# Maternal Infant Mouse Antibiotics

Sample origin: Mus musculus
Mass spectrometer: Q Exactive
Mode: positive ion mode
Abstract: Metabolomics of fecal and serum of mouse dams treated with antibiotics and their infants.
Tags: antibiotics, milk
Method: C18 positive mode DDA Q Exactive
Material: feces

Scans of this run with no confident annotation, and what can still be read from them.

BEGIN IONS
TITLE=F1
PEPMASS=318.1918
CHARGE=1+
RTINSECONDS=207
69.0703 48 C5H9+
71.0496 46 C4H7O+
81.0702 64 C6H9+
83.0858 39 C6H11+
85.0650 40 C5H9O+
95.0857 92 C7H11+
97.0650 100 C6H9O+
99.0442 84 C5H7O2+
99.0806 39 C6H11O+
107.0857 38 C8H11+
109.1014 66 C8H13+
113.0599 67 C6H9O2+
121.1014 57 C9H13+
123.0806 55 C8H11O+
END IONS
C15H28NO6+; most likely C15H24O6 as [M+NH4]+. No structure assigned. Estimated probability 0.83.

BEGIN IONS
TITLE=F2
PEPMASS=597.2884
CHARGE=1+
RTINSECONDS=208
97.0650 29 C6H9O+
123.0807 22 C8H11O+
126.0221 96 C2H8NO3S+
135.1170 17 C10H15+
153.0549 35 C8H9O3+
161.1327 19 C12H17+
201.1639 36 C15H21+
208.0641 32 C7H14NO4S+
215.1797 26 C16H23+
321.2584 18
339.0865 18 C11H19N2O8S+
339.2688 21 C24H35O+
464.2837 100
465.2864 34
END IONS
Composition C26H49N2O9S2+; not identified further. Class: Steroids and steroid derivatives. Estimated probability 0.99.

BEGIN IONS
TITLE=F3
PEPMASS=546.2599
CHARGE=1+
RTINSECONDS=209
86.0966 17 C5H12N+
89.0599 12
95.0857 14 C7H11+
97.0650 23 C6H9O+
99.0442 12 C5H7O2+
123.0806 23 C8H11O+
134.0966 13 C9H12N+
147.0443 100 C9H7O2+
148.0476 11
197.0811 34 C10H13O4+
204.1022 22 C12H14NO2+
219.1494 14 C13H19N2O+
364.2027 13 C22H26N3O2+
382.2131 28 C22H28N3O3+
END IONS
Ion formula probably C31H36N3O6+. A better scan would help confirm this. Estimated probability 0.73.

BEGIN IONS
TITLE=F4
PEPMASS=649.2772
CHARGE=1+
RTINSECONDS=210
86.0967 46 C5H12N+
89.0599 71
95.0857 29 C7H11+
97.0650 48 C6H9O+
116.0708 43 C5H10NO2+
123.0806 39 C8H11O+
145.0289 29 C9H5O2+
167.0707 48 C9H11O3+
177.0550 100 C10H9O3+
201.0549 93 C12H9O3+
213.0549 41 C13H9O3+
303.0659 33 C19H11O4+
335.0919 78 C20H15O5+
367.1184 97 C21H19O6+
END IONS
C35H41N2O10+; most likely C35H40N2O10 as [M+H]+. No structure assigned. A better scan would help confirm this. Estimated probability 0.79.

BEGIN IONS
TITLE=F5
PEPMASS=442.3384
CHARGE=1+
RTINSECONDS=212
57.0341 8 C3H5O+
59.0497 100 C3H7O+
60.0530 4
89.0599 6 C4H9O2+ (piece *COC(C)CO)
115.0756 4 C6H11O2+
117.0912 29 C6H13O2+
133.0862 3
175.1331 10 C9H19O3+
233.1752 3
END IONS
Likely PPG (7), CC(O)COC(C)COC(C)COC(C)COC(C)COC(C)COC(C)CO (C21H44O8, [M+NH4]+). Estimated probability 0.83.
Ranked candidates for C21H44O8 [M+NH4]+: PPG (7), CC(O)COC(C)COC(C)COC(C)COC(C)COC(C)COC(C)CO, p=83% | CC(O)COCC(C)OCC(C)OCC(C)OCC(C)OCC(C)OCC(C)O, p=3% | other, p=14%

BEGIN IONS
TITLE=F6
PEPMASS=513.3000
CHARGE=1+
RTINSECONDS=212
60.0813 14 C3H10N+
85.0287 100 C4H5O2+
89.0599 27
95.0857 13 C7H11+
109.1014 15 C8H13+
119.0858 14 C9H11+
123.0806 16 C8H11O+
126.0222 13 C2H8NO3S+
133.0862 18
133.1014 12 C10H13+
144.1021 14 C7H14NO2+
177.0549 28 C10H9O3+
283.1757 14
513.2993 14 C26H45N2O6S+ precursor
END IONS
Ion formula probably C26H45N2O6S+. A better scan would help confirm this. Estimated probability 0.72.

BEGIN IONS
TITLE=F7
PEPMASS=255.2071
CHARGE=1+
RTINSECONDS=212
57.0704 14 C4H9+
69.0703 13 C5H9+
73.0400 14 C2H5N2O+
81.0702 25 C6H9+
95.0857 42 C7H11+
97.0650 13 C6H9O+
109.1014 48 C8H13+
121.1014 23 C9H13+
123.1171 30 C9H15+
141.1025 15 C7H13N2O+
165.1641 60 C12H21+ loss of C2H6N2O2
195.1382 37 C12H19O2+ loss of C2H8N2
225.1965 32 C13H25N2O+ loss of CH2O
255.2071 100 C14H27N2O2+ precursor
END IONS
Ion formula probably C14H27N2O2+. Estimated probability 0.81.

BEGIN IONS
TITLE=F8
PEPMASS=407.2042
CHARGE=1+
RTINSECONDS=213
81.0701 12 C6H9+
84.0810 64 C5H10N+
95.0857 23 C7H11+
97.0650 20 C6H9O+
99.0442 10 C5H7O2+
113.0599 9 C6H9O2+
123.0806 100 C8H11O+
124.0840 10
129.1024 22 C6H13N2O+
171.0841 49 C9H15OS+
189.1235 18 C8H17N2O3+
219.0876 69 C10H19OS2+
254.1577 34 C14H24NOS+
359.2004 17 C17H31N2O4S+ loss of CH4S
END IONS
C18H35N2O4S2+; most likely C18H34N2O4S2 as [M+H]+. No structure assigned. Class: Carboxylic acids and derivatives. Estimated probability 0.89.
Ranked candidates for C18H34N2O4S2 [M+H]+: CSCCC(CCCCC(=O)NCCCCC(NC(C)=O)C(=O)O)SC (in silico), p=12% | other, p=88%

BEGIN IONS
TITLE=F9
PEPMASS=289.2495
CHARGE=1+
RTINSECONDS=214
67.0547 9 C5H7+
69.0703 9 C5H9+
81.0702 23 C6H9+
83.0858 12 C6H11+
95.0857 23 C7H11+
99.0806 9 C6H11O+
107.0857 10 C8H11+
109.1014 22 C8H13+
121.1014 13 C9H13+
149.1328 12 C11H17+
180.1750 11 C12H22N+
208.1697 9 C13H22NO+ loss of C2H11NO2
226.1806 100 C13H24NO2+ loss of C2H9NO
227.1840 16
END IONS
Tentatively Gly-C13:0, CCCCCCCCCCCCC(=O)NCC(=O)O or a related isomer (C15H29NO3, [M+NH4]+). Estimated probability 0.54.

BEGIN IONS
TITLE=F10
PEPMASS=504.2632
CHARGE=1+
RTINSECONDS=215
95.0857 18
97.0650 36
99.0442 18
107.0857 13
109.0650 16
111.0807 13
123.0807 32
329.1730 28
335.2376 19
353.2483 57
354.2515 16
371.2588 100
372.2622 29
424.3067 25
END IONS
Composition C24H42NO8S+; not identified further. A better scan would help confirm this.

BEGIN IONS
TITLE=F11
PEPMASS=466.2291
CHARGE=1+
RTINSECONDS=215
69.0339 100 C4H5O+
70.0372 3
81.0702 4
85.0287 3
87.0443 21 C4H7O2+
89.0599 5 C4H9O2+
95.0857 4 C7H11+
97.0650 6 C6H9O+
99.0442 3
105.0548 4
155.0705 22 C8H11O3+
173.0811 7 C8H13O4+
191.0917 4
259.1181 8 C12H19O6+
END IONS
Tentatively CC(O)CC(=O)OC(C)CC(=O)OC(C)CC(=O)OC(C)CC(=O)OC(C)CC(=O)O (C20H32O11, [M+NH4]+). Estimated probability 0.64.
Ranked candidates for C20H32O11 [M+NH4]+: CC(O)CC(=O)OC(C)CC(=O)OC(C)CC(=O)OC(C)CC(=O)OC(C)CC(=O)O, p=64% | other, p=36%

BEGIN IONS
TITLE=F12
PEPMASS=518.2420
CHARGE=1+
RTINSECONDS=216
60.0813 14 C3H10N+
85.0286 59 C4H5O2+
86.0966 100 C5H12N+
95.0857 9 C7H11+
97.0650 18 C6H9O+
99.0442 9 C5H7O2+
109.0650 9 C7H9O+
116.0708 16 C5H10NO2+
123.0443 31 C7H7O2+
123.0807 16 C8H11O+
277.1802 22 C17H25O3+
289.1550 9
438.2857 41 C24H40NO6+ loss of SO3
439.2888 12
END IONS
C24H40NO9S+; most likely C24H39NO9S as [M+H]+. No structure assigned. Estimated probability 0.78.

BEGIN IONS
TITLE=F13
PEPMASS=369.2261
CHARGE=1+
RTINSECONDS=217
81.0701 20 C6H9+
89.0599 15 C4H9O2+
93.0701 17 C7H9+
95.0857 33 C7H11+
97.0650 26 C6H9O+
99.0442 16 C5H7O2+
101.0599 19 C5H9O2+
107.0857 18 C8H11+
109.1015 22 C8H13+
116.0708 40
121.1014 19 C9H13+
123.0807 53 C8H11O+
137.0963 16 C9H13O+
369.2257 100 C18H34NaO6+ precursor
END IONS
Tentatively the lipid FA 18:1;O4 (C18H34O6, [M+Na]+). Another ion of the same compound would help confirm this. Estimated probability 0.71.

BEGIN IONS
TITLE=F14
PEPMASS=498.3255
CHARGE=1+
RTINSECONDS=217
98.0602 13 C5H8NO+
108.0479 69 C3H10NOS+
141.0185 15 C6H5O4+
151.0757 100 C9H11O2+
163.0757 9 C10H11O2+
175.0756 14 C11H11O2+
191.1069 37 C12H15O2+
271.1695 18 C18H23O2+
289.1803 68 C18H25O3+
307.1909 12 C18H27O4+
319.2426 13 C24H31+
337.2531 23 C24H33O+
380.2954 24 C26H38NO+
444.2938 12 C27H42NO2S+ loss of 3 H2O
END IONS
Tentatively CC(CCC(=O)NCCS(C)=O)C1CCC2C3C(O)CC4CC(O)CCC4(C)C3CC(O)C12C (C27H47NO5S, [M+H]+). Class: Steroids and steroid derivatives. Estimated probability 0.69.
Ranked candidates for C27H47NO5S [M+H]+: CC(CCC(=O)NCCS(C)=O)C1CCC2C3C(O)CC4CC(O)CCC4(C)C3CC(O)C12C, p=69% | other, p=31%

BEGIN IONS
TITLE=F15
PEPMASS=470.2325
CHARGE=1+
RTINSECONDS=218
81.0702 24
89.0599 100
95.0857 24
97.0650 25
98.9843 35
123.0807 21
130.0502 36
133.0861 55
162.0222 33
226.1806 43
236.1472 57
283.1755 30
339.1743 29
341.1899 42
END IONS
Neutral losses: C5H7NO3 to 341.1899. Tentative formulas, best first: C22H36N3O6S+ 0.54. Top candidate: [M+H]+ of C22H35N3O6S. If C22H36N3O6S+: fragments: 341.1899 C17H29N2O3S+, 339.1743 C17H27N2O3S+, 236.1472 C14H22NS+, 226.1806 C13H24NO2+, 162.0222 C5H8NO3S+, 130.0502 C5H8NO3+, 123.0807 C8H11O+, 97.0650 C6H9O+, 95.0857 C7H11+, 81.0702 C6H9+.

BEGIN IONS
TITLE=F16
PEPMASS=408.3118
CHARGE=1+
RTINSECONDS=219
81.0702 17 C6H9+
89.0599 11
95.0857 15 C7H11+
97.0650 17 C6H9O+
99.0442 11 C5H7O2+
107.0858 11 C8H11+
123.0807 13 C8H11O+
133.1015 12 C10H13+
203.1434 19 C14H19O+
231.1384 33
293.2115 13 C18H29O3+
355.2638 100 C24H35O2+ loss of 2 H2O + NH3
356.2672 30
373.2744 30 C24H37O3+ loss of H2O + NH3
END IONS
Likely 7alpha-hydroxy-3-oxo-5beta-cholan-24-oate, CC(CCC(=O)O)C1CCC2C3C(O)CC4CC(=O)CCC4(C)C3CCC12C or a close isomer (C24H38O4, [M+NH4]+). Class: Steroids and steroid derivatives. Estimated probability 0.81.
Ranked candidates for C24H38O4 [M+NH4]+: Apocholic acid, CC(CCC(=O)O)C1CCC2=C3CCC4CC(O)CCC4(C)C3CC(O)C21C, p=30% | 7alpha-hydroxy-3-oxo-5beta-cholan-24-oate, CC(CCC(=O)O)C1CCC2C3C(O)CC4CC(=O)CCC4(C)C3CCC12C, p=23% | other, p=47%

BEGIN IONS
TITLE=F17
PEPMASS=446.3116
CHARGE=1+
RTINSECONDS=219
60.0813 19 C3H10N+
81.0702 18 C6H9+
85.0287 100 C4H5O2+
95.0857 26 C7H11+
97.0650 27 C6H9O+
99.0442 14 C5H7O2+
109.0650 16 C7H9O+
109.1014 19 C8H13+
113.0599 14 C6H9O2+
121.1014 18 C9H13+
123.0806 33 C8H11O+
227.1281 16 C12H19O4+
237.1490 30 C14H21O3+
446.3120 45 C23H44NO7+ precursor
END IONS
Ion formula probably C23H44NO7+. Another ion of the same compound would help confirm this. Estimated probability 0.75.

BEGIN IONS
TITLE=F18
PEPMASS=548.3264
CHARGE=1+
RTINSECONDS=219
81.0702 27 C6H9+
85.0287 23 C4H5O2+
95.0857 22 C7H11+
97.0650 36 C6H9O+
109.1014 55 C8H13+
121.1014 23 C9H13+
123.0807 30 C8H11O+
126.0222 23
379.3001 34
397.3108 100
398.3142 35
415.3214 68
416.3250 23
468.3695 30 C27H50NO5+ loss of SO3
END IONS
Composition C27H50NO8S+; not identified further. Class: Steroids and steroid derivatives. Estimated probability 0.99.

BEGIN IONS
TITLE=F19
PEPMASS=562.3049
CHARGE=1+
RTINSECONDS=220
85.0287 14 C4H5O2+
86.0967 32
95.0857 19 C7H11+
97.0650 35 C6H9O+
99.0443 15 C5H7O2+
107.0857 16 C8H11+
109.0650 15 C7H9O+
111.0807 13 C7H11O+
123.0807 33 C8H11O+
393.2794 13
411.2902 30
429.3007 100
430.3041 34
482.3482 31 C27H48NO6+ loss of SO3
END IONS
Ion formula probably C27H48NO9S+. A better scan would help confirm this. Estimated probability 0.80.

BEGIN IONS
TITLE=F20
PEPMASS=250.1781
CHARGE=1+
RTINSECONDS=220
57.0706 3 C4H9+
59.0497 10 C3H7O+
81.0701 3 C6H9+
93.0701 2 C7H9+
95.0857 3 C7H11+
107.0858 3 C8H11+
109.1014 3 C8H13+
119.0858 3 C9H11+
121.1014 4 C9H13+
123.0806 6 C8H11O+
147.1171 3 C11H15+
191.1436 2 C13H19O+ loss of H6NNaO
233.1538 3
250.1783 100 C13H25NNaO2+ precursor
END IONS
Tentatively 13-aminotridec-8-enoic acid, NCCCCC=CCCCCCCC(=O)O or a related isomer (C13H25NO2, [M+Na]+). Another ion of the same compound would help confirm this. Estimated probability 0.62.

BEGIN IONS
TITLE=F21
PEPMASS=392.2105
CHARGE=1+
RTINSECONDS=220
67.0547 62 C5H7+
79.0546 46 C6H7+
81.0702 100 C6H9+
93.0701 76 C7H9+
95.0857 79 C7H11+
105.0701 60 C8H9+
107.0857 72 C8H11+
109.1014 59 C8H13+
119.0858 65 C9H11+
121.1014 68 C9H13+
133.1015 75 C10H13+
135.1171 48 C10H15+
275.2011 100
277.2168 59
END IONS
C18H34NO6S+; most likely C18H30O6S as [M+NH4]+. No structure assigned. Estimated probability 0.72.

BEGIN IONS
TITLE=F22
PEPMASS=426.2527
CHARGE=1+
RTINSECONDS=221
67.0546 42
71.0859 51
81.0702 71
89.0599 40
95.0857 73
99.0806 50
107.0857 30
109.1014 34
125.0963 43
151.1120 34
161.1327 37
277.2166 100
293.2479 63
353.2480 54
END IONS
Low-mass fragments fit 161.1327 C12H17+, 151.1120 C10H15O+, 125.0963 C8H13O+, 109.1014 C8H13+, 107.0857 C8H11+, 99.0806 C6H11O+, 95.0857 C7H11+, 89.0599 C4H9O2+, 81.0702 C6H9+, 71.0859 C5H11+, 67.0546 C5H7+. Often a marker: 89.0599 (polyethylene glycol unit); isomers are possible.

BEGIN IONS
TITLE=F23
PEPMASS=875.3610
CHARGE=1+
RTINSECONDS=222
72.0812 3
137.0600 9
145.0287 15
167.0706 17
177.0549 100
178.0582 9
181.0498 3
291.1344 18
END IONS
Low-mass fragments fit 167.0706 C9H11O3+, 137.0600 C8H9O2+.

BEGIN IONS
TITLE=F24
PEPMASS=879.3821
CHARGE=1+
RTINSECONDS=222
72.0811 6 C4H10N+
115.0868 4 C5H11N2O+
145.0286 19 C9H5O2+
177.0548 100 C10H9O3+
178.0581 10
248.1285 4
265.1550 14 C14H21N2O3+
291.1342 9 C15H19N2O4+
307.0967 5 C19H15O4+
325.1074 8 C19H17O5+
351.0868 9 C20H15O6+
END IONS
Ion formula probably C48H55N4O12+. Estimated probability 0.89.

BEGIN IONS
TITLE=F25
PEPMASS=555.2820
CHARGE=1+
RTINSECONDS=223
70.0655 7 C4H8N+
89.0599 5
97.0650 3
116.0708 34 C5H10NO2+
120.0810 77 C8H10N+
121.0843 6
162.0552 63 C9H8NO2+
163.0586 6
231.1132 100 C13H15N2O2+
232.1167 15
247.1445 8 C14H19N2O2+
263.1394 10 C14H19N2O3+
275.1395 13 C15H19N2O3+
END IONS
Ion formula probably C29H39N4O7+. Estimated probability 0.87.

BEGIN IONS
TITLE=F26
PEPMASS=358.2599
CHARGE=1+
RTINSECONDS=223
67.0547 29 C5H7+
81.0702 100 C6H9+
93.0701 22 C7H9+
95.0857 90 C7H11+
97.0649 27 C6H9O+
105.0337 22 C7H5O+
107.0857 21 C8H11+
109.1014 26 C8H13+
121.1014 25 C9H13+
123.0806 26 C8H11O+
137.1328 37 C10H17+
155.1432 21 C10H19O+
163.0756 63 C10H11O2+
358.2595 66 C19H36NO5+ precursor
END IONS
C19H36NO5+; most likely C19H35NO5 as [M+H]+. No structure assigned. Estimated probability 0.72.
Ranked candidates for C19H35NO5 [M+H]+: CCCCCCC=CCC(O)CC(=O)OC(CCC(=O)[O-])[N+](C)(C)C (in silico), p=8% | other, p=92%

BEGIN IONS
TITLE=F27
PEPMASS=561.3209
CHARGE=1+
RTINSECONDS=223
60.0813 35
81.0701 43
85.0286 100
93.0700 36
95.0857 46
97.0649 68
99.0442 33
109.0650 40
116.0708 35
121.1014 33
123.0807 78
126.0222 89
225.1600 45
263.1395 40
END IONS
Low-mass fragments fit 123.0807 C8H11O+, 121.1014 C9H13+, 116.0708 C5H10NO2+, 109.0650 C7H9O+, 99.0442 C5H7O2+, 97.0649 C6H9O+, 95.0857 C7H11+, 93.0700 C7H9+, 85.0286 C4H5O2+, 81.0701 C6H9+, 60.0813 C3H10N+. Often a marker: 85.0286 (the acylcarnitine marker); isomers are possible. Tentative formulas, best first: C27H49N2O8S+ 0.38.

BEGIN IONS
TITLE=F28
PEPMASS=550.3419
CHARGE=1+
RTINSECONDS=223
81.0701 23 C6H9+
95.0857 24 C7H11+
97.0650 30 C6H9O+
99.0442 17 C5H7O2+
109.1013 38 C8H13+
123.0806 23 C8H11O+
145.1014 20 C11H13+
159.1171 16 C12H15+
255.2111 17 C19H27+
381.3158 100
382.3191 31
399.3263 66
400.3297 21
417.3366 38
END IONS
C27H52NO8S+; most likely C27H48O8S as [M+NH4]+. No structure assigned. Estimated probability 0.93.
Ranked candidates for C27H48O8S [M+NH4]+: CC(CCCC(C)(O)COS(=O)(=O)O)C1CCC2C3C(O)CC4CC(O)CCC4(C)C3CC(O)C12C, p=14% | 5b-Cyprinol sulfate, CC(CCCC(CO)COS(=O)(=O)O)C1CCC2C3C(O)CC4CC(O)CCC4(C)C3CC(O)C12C, p=6% | CC(CO)C(CCC(C)C1CCC2C3C(O)CC4CC(O)CCC4(C)C3CC(O)C12C)OS(=O)(=O)O (in silico), p=3% | other, p=77%

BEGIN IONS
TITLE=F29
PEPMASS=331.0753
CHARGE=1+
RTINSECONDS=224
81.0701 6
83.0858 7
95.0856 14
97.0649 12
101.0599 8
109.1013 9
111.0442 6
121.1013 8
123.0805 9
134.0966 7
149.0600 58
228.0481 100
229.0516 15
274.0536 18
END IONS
Tentative formulas, best first: C16H15N2O4S+ 0.70; C10H16N2NaO9+ 0.30. Top candidate: [M+H]+ of C16H14N2O4S. If C16H15N2O4S+: fragments: 274.0536 C14H12NO3S+, 228.0481 C13H10NOS+, 149.0600 C9H9O2+, 123.0805 C8H11O+, 111.0442 C6H7O2+, 101.0599 C5H9O2+, 97.0649 C6H9O+, 81.0701 C6H9+.
